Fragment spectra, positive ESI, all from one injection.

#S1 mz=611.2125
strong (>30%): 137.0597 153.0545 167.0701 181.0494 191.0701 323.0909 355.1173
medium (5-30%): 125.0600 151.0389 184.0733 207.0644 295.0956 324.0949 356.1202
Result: Ion C32H35O12+, likely [M+H]+ of C32H34O12; structure open. (p = 0.74). It comes off at 3.7 min.
Peak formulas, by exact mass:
355.1173: C20H19O6+
323.0909: C19H15O5+
295.0956: C18H15O4+
207.0644: C11H11O4+
191.0701: C11H11O3+
184.0733: C9H12O4+•
181.0494: C9H9O4+
167.0701: C9H11O3+
153.0545: C8H9O3+
151.0389: C8H7O3+
137.0597: C8H9O2+
125.0600: C7H9O2+

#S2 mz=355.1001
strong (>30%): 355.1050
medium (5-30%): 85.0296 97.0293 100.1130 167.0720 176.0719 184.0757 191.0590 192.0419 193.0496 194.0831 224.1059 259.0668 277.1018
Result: No formula scored well. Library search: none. It comes off at 0.7 min.

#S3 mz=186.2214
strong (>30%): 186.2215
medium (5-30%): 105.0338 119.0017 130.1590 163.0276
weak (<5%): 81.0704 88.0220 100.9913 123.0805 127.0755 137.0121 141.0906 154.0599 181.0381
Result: Best ion formula, uncertain: C12H28N+. It comes off at 3.0 min.

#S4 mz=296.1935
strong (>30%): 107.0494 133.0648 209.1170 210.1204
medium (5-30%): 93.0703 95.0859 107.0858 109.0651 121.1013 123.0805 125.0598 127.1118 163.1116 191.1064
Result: Ion C17H27O4+, likely [M+H]+ of C17H26O4; structure open. What was isolated is the M+1 isotope of that ion. (p = 0.79). It comes off at 3.5 min.

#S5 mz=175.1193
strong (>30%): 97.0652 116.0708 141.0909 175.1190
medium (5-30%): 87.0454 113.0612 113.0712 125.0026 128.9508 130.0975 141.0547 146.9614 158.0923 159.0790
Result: Likely Arginine, NC(N)=NCCCC(N)C(=O)O or a close isomer (C6H14N4O2, [M+H]+). It comes off at 0.9 min.

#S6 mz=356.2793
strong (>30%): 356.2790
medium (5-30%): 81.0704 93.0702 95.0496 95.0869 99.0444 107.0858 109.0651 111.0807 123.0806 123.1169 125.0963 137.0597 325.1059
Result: Best ion formula, uncertain: C20H38NO4+. (p = 0.83). It comes off at 3.3 min.
Peak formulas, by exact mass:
356.2790: C20H38NO4+ precursor
137.0597: C8H9O2+
123.1169: C9H15+
111.0807: C7H11O+
109.0651: C7H9O+
107.0858: C8H11+
99.0444: C5H7O2+
95.0496: C6H7O+
93.0702: C7H9+
81.0704: C6H9+

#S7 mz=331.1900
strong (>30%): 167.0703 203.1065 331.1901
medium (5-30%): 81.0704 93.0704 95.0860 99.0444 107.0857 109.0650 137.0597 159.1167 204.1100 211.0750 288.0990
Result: Tentatively 15-Hydroxy-7-oxodehydroabietic acid, CC(C)(O)c1ccc2c(c1)C(=O)CC1C(C)(C(=O)O)CCCC21C or a related isomer (C20H26O4, [M+H]+). (p = 0.54). It comes off at 4.0 min.
Peak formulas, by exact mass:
331.1901: C20H27O4+ precursor
203.1065: C13H15O2+
167.0703: C9H11O3+
159.1167: C12H15+
137.0597: C8H9O2+
109.0650: C7H9O+
107.0857: C8H11+
99.0444: C5H7O2+
95.0860: C7H11+
93.0704: C7H9+
81.0704: C6H9+
Structure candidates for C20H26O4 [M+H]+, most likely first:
20% 15-Hydroxy-7-oxodehydroabietic acid, CC(C)(O)c1ccc2c(c1)C(=O)CC1C(C)(C(=O)O)CCCC21C
80% other

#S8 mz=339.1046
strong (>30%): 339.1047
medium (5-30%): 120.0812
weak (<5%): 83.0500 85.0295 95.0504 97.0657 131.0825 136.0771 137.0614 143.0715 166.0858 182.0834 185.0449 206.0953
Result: Low-mass fragments fit 120.0812 C8H10N+. No formula scored well. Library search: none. It comes off at 0.6 min.

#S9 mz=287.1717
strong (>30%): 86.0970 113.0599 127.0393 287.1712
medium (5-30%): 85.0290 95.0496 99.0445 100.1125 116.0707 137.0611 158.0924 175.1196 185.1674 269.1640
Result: Best ion formula, uncertain: C12H23N4O4+. Class: Carboxylic acids and derivatives. (p = 0.76). It comes off at 0.6 min.
Peak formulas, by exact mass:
287.1712: C12H23N4O4+ precursor
175.1196: C6H15N4O2+
158.0924: C6H12N3O2+
127.0393: C6H7O3+
116.0707: C5H10NO2+
113.0599: C6H9O2+
100.1125: C6H14N+
99.0445: C5H7O2+
95.0496: C6H7O+
86.0970: C5H12N+
85.0290: C4H5O2+

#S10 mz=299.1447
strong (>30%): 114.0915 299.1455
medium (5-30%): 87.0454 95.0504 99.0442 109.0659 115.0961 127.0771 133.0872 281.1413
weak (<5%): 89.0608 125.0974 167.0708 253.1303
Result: Low-mass fragments fit 167.0708 C9H11O3+, 99.0442 C5H7O2+. No formula scored well. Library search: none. It comes off at 1.1 min.

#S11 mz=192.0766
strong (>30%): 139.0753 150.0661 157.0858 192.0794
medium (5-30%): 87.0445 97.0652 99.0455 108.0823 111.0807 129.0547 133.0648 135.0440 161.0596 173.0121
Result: Losses from the precursor: C2H2O to 150.0661. Low-mass fragments fit 157.0858 C8H13O3+, 129.0547 C6H9O3+, 97.0652 C6H9O+, 87.0445 C4H7O2+. No formula scored well. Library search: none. It comes off at 0.6 min.

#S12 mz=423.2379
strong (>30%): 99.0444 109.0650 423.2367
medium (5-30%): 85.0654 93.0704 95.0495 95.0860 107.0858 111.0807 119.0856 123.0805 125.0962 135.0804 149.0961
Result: Formula candidates: C23H35O7+, score 0.80. Top candidate: [M+H]+ of C23H34O7. Assuming C23H35O7+: fragment formulas: 119.0856 C9H11+, 111.0807 C7H11O+, 109.0650 C7H9O+, 107.0858 C8H11+, 99.0444 C5H7O2+, 95.0860 C7H11+, 95.0495 C6H7O+, 93.0704 C7H9+, 85.0654 C5H9O+. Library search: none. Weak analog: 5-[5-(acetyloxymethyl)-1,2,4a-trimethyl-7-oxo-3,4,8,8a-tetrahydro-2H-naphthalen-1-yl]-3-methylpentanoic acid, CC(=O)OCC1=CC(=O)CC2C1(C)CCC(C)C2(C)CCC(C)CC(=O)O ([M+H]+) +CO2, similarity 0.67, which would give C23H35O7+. It comes off at 3.4 min.

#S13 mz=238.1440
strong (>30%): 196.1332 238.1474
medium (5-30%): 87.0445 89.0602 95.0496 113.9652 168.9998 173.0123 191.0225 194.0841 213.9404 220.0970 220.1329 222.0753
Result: Losses from the precursor: H2O to 220.1329, C2H2O to 196.1332. Formula candidates: C13H20NO3+, score 0.67. Top candidate: [M+H]+ of C13H19NO3. Assuming C13H20NO3+: assigned ions: 220.1329 C13H18NO2+, 196.1332 C11H18NO2+, 95.0496 C6H7O+, 87.0445 C4H7O2+. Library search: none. It comes off at 0.5 min.

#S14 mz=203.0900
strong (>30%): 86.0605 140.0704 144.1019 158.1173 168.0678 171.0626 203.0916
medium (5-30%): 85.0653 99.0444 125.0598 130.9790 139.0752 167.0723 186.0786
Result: Losses from the precursor: CH2O2 + H2O to 139.0752. Low-mass fragments fit 140.0704 C7H10NO2+, 125.0598 C7H9O2+, 99.0444 C5H7O2+, 86.0605 C4H8NO+, 85.0653 C5H9O+. No formula scored well. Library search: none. It comes off at 0.5 min.

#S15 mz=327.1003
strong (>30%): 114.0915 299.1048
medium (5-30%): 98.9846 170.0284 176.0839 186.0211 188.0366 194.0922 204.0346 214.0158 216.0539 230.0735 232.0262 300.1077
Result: Losses from the precursor: CO to 299.1048. Low-mass fragments fit 114.0915 C6H12NO+. No formula scored well. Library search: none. It comes off at 1.1 min.

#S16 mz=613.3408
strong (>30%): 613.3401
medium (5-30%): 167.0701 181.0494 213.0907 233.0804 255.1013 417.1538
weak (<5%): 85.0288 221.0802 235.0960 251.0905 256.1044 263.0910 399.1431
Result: [M+Na]+ of C26H54O14, probably HO-PEG13-OH, OCCOCCOCCOCCOCCOCCOCCOCCOCCOCCOCCOCCOCCO. This ion alone may not settle the call. (p = 0.80). It comes off at 2.5 min.
Peak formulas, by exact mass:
613.3401: C26H54NaO14+ precursor
263.0910: C14H15O5+
255.1013: C16H15O3+
251.0905: C13H15O5+
235.0960: C13H15O4+
233.0804: C13H13O4+
221.0802: C12H13O4+
213.0907: C14H13O2+
181.0494: C9H9O4+
167.0701: C9H11O3+
85.0288: C4H5O2+

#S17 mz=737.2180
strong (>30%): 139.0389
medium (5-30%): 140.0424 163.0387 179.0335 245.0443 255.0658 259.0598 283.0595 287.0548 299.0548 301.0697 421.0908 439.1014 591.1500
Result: Low-mass fragments fit 139.0389 C7H7O3+. Formula candidates: C36H37N2O15+, score 0.23. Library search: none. It comes off at 1.6 min.

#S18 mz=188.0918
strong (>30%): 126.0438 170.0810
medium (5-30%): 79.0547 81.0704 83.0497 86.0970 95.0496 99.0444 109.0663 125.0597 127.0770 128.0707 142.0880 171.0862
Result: Ion C8H14NO4+, likely [M+H]+ of C8H13NO4; structure open. (p = 0.83). It comes off at 0.6 min.
Peak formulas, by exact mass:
170.0810: C8H12NO3+ (loss of H2O)
128.0707: C6H10NO2+ (loss of C2H4O2)
125.0597: C7H9O2+ (loss of CH5NO2)
99.0444: C5H7O2+ (loss of C3H7NO2)
95.0496: C6H7O+ (loss of C2H7NO3)
86.0970: C5H12N+
83.0497: C5H7O+
81.0704: C6H9+
79.0547: C6H7+

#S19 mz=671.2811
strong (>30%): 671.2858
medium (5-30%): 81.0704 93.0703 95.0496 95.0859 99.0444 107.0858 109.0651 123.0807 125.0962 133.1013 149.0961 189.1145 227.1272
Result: Low-mass fragments fit 109.0651 C7H9O+, 107.0858 C8H11+, 99.0444 C5H7O2+, 95.0859 C7H11+, 95.0496 C6H7O+, 93.0703 C7H9+, 81.0704 C6H9+. Formula candidates: C34H43N2O12+, score 0.15. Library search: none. It comes off at 4.5 min.

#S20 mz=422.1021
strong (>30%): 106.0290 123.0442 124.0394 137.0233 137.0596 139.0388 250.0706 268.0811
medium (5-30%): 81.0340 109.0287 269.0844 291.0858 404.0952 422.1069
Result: Low-mass fragments fit 139.0388 C7H7O3+, 124.0394 C6H6NO2+, 123.0442 C7H7O2+, 109.0287 C6H5O2+, 81.0340 C5H5O+. Formula candidates: C18H20N3O7S+, score 0.29. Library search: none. It comes off at 2.2 min.

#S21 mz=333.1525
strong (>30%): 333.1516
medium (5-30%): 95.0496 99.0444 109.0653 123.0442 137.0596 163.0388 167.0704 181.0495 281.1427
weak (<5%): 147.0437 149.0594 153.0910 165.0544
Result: Low-mass fragments fit 123.0442 C7H7O2+, 109.0653 C7H9O+, 99.0444 C5H7O2+, 95.0496 C6H7O+. No formula scored well. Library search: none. It comes off at 2.1 min.

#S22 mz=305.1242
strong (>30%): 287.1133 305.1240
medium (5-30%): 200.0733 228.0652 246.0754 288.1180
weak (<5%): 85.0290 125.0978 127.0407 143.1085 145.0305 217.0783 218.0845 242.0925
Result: Ion C14H17N4O4+, likely [M+H]+ of C14H16N4O4; structure open. (p = 0.80). It comes off at 1.0 min.
Peak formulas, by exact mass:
305.1240: C14H17N4O4+ precursor
287.1133: C14H15N4O3+ (loss of H2O)
246.0754: C13H12NO4+ (loss of CH5N3)
242.0925: C13H12N3O2+ (loss of CH5NO2)
228.0652: C13H10NO3+ (loss of CH7N3O)
85.0290: C4H5O2+

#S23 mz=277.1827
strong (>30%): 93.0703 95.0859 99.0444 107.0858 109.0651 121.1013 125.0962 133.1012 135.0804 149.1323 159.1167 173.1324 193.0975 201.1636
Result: Formula candidates: C14H29O3S+, score 0.42. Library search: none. It comes off at 2.9 min.

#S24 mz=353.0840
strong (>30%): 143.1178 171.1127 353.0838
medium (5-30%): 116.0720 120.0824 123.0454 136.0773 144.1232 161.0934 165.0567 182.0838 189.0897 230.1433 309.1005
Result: Low-mass fragments fit 171.1127 C8H15N2O2+, 143.1178 C7H15N2O+. No formula scored well. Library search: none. It comes off at 1.4 min.

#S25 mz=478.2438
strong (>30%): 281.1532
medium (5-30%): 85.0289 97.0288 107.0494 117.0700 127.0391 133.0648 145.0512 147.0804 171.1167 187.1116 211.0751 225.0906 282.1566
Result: Tentatively Aceroside I, OCC1OC(Oc2ccc3cc2Oc2ccc(cc2)CCC(O)CCCC3)C(O)C(O)C1O or a related isomer (C25H32O8, [M+NH4]+). (p = 0.51). It comes off at 3.3 min.
Peak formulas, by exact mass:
281.1532: C19H21O2+
225.0906: C15H13O2+
211.0751: C14H11O2+
187.1116: C13H15O+
171.1167: C13H15+
147.0804: C10H11O+
133.0648: C9H9O+
127.0391: C6H7O3+
117.0700: C9H9+
107.0494: C7H7O+
97.0288: C5H5O2+
85.0289: C4H5O2+
Structure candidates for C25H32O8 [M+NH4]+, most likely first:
20% Aceroside I, OCC1OC(Oc2ccc3cc2Oc2ccc(cc2)CCC(O)CCCC3)C(O)C(O)C1O
10% Aceroside B1, OCC1OC(Oc2ccc3cc2Oc2ccc(cc2)CCCCC(O)CC3)C(O)C(O)C1O
3% OCC1OC(Oc2cc3ccc2Oc2ccc(cc2)CCC(O)CCCC3)C(O)C(O)C1O
67% other

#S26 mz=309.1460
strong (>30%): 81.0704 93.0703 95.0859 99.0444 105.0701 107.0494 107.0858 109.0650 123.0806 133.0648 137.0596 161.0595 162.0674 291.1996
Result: Formula candidates: C13H26O6P+, score 0.61; C18H22NaO3+, score 0.09. Top candidate: [M+H]+ of C13H25O6P. Assuming C13H26O6P+: peaks explained: 161.0595 C10H9O2+, 137.0596 C8H9O2+, 133.0648 C9H9O+, 109.0650 C7H9O+, 107.0858 C8H11+, 107.0494 C7H7O+, 105.0701 C8H9+, 99.0444 C5H7O2+, 95.0859 C7H11+, 93.0703 C7H9+, 81.0704 C6H9+. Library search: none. It comes off at 4.4 min.

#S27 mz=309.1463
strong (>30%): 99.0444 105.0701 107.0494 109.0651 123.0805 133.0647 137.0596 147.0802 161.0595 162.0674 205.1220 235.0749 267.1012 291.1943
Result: Low-mass fragments fit 109.0651 C7H9O+, 107.0494 C7H7O+, 105.0701 C8H9+, 99.0444 C5H7O2+. Formula candidates: C13H26O6P+, score 0.40. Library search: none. It comes off at 3.6 min.

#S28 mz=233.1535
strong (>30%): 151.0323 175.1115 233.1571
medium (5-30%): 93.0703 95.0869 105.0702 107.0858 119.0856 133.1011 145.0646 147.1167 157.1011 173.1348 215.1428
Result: Ion formula C15H21O2+; adduct and structure open. (p = 1.00). It comes off at 3.6 min.
Peak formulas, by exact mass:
215.1428: C15H19O+ (loss of H2O)
175.1115: C12H15O+ (loss of C3H6O)
157.1011: C12H13+ (loss of C3H8O2)
147.1167: C11H15+ (loss of C4H6O2)
145.0646: C10H9O+ (loss of C5H12O)
119.0856: C9H11+
107.0858: C8H11+
105.0702: C8H9+
93.0703: C7H9+

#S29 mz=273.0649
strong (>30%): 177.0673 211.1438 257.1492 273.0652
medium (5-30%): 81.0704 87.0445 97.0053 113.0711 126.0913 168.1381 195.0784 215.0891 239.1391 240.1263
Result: Low-mass fragments fit 126.0913 C7H12NO+, 113.0711 C5H9N2O+, 87.0445 C4H7O2+, 81.0704 C6H9+. No formula scored well. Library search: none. It comes off at 0.7 min.

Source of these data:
Source given for the study: Bike
Instrument: Q Exactive
Study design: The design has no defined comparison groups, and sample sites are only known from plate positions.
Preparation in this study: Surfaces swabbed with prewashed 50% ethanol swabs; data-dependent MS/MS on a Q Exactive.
This injection: extract: 50% ethanol swab; material: swab of bike, helmet or lock surface; setting: bike and helmet surfaces
Study: Wide MS Course Human Habitat Group 1
Accession: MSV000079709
